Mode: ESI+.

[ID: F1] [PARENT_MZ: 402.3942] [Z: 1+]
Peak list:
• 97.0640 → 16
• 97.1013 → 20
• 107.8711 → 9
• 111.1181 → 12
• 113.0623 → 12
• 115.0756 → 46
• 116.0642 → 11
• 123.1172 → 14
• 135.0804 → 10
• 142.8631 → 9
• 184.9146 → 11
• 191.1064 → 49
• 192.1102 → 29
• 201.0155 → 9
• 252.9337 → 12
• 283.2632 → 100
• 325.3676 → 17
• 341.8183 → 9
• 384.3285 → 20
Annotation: Formula candidates: C24H52NO3+ (36% of fragment height). Low-mass fragments fit 123.1172 C9H15+, 97.1013 C7H13+. Eluted at 2309 s.

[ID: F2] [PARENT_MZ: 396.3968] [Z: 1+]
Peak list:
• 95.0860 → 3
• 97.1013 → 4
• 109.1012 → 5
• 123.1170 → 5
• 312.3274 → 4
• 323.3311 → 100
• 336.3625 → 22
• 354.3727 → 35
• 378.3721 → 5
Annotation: Formula candidates: C24H50N3O+ (78% of fragment height). Low-mass fragments fit 109.1012 C8H13+. Eluted at 2315 s.

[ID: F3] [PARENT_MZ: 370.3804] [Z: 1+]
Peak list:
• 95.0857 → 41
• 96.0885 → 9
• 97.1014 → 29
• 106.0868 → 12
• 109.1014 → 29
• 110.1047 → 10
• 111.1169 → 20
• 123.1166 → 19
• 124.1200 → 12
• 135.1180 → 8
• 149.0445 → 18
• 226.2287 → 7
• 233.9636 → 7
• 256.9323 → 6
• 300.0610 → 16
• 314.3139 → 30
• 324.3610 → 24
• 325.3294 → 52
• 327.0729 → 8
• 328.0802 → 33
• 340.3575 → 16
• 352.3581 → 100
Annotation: Best ion formula, uncertain: C22H48N3O+. This scan alone may not settle the call. Eluted at 2323 s.

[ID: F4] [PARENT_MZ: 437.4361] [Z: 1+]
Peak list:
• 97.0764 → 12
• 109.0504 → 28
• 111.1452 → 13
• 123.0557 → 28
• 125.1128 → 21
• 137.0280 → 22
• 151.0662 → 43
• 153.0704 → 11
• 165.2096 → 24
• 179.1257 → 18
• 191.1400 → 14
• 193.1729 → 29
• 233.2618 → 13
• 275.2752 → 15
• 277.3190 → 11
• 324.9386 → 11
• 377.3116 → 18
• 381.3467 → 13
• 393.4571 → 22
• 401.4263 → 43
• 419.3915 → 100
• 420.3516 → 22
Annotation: Ion formula C29H57O2+; adduct and structure open. This scan alone may not settle the call. Much of the strong signal is not assigned to this ion. Eluted at 2336 s.

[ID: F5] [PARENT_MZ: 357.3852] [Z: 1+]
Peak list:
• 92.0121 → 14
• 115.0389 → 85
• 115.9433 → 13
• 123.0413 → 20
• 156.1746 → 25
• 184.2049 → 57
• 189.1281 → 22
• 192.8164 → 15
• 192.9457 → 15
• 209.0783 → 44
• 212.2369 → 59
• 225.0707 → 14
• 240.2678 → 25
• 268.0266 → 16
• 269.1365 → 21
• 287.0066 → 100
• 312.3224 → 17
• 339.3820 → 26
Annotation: Low-mass fragments fit 156.1746 C10H22N+, 115.0389 C5H7O3+. Eluted at 2337 s.

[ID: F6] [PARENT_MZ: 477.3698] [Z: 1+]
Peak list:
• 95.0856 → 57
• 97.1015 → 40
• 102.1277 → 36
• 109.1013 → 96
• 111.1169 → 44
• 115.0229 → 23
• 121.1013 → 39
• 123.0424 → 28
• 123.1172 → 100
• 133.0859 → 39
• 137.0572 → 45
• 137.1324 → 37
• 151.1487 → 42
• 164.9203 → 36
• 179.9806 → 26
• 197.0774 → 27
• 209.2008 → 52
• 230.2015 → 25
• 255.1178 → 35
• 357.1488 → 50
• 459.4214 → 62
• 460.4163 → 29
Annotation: Low-mass fragments fit 123.1172 C9H15+, 109.1013 C8H13+, 95.0856 C7H11+. Eluted at 2351 s.

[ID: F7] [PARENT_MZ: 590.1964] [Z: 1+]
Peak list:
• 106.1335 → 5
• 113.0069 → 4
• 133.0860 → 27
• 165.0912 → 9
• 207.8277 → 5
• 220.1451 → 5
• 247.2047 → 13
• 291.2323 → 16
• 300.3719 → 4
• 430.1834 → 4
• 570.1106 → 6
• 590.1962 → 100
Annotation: Formula candidates: C21H36NO18+ (65% of fragment height). Eluted at 2360 s.

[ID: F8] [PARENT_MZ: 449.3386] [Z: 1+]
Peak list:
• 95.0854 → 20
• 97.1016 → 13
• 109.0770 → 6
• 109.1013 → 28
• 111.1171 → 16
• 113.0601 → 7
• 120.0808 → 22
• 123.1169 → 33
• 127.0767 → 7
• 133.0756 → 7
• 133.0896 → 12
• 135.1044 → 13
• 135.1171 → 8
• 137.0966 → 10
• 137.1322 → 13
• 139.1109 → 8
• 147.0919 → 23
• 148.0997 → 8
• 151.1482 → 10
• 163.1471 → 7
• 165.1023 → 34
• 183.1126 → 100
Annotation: Formula candidates: C26H45N2O4+ (90% of fragment height). Top candidate: [M+H]+ of C26H44N2O4. Low-mass fragments fit 147.0919 C9H11N2+, 123.1169 C9H15+, 109.1013 C8H13+. Eluted at 2365 s.

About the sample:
Species: Homo sapiens
Instrument: LTQ Orbitrap Velos
This injection: method: lipidomics LC-MS/MS, HSST3 column, positive mode; material: primary lung fibroblasts; time: 0 h; treatment: icMERS-CoV infection
Data set: Primary human fibroblasts Lipidome response to an icMERS coronavirus (GNPS)
Keywords: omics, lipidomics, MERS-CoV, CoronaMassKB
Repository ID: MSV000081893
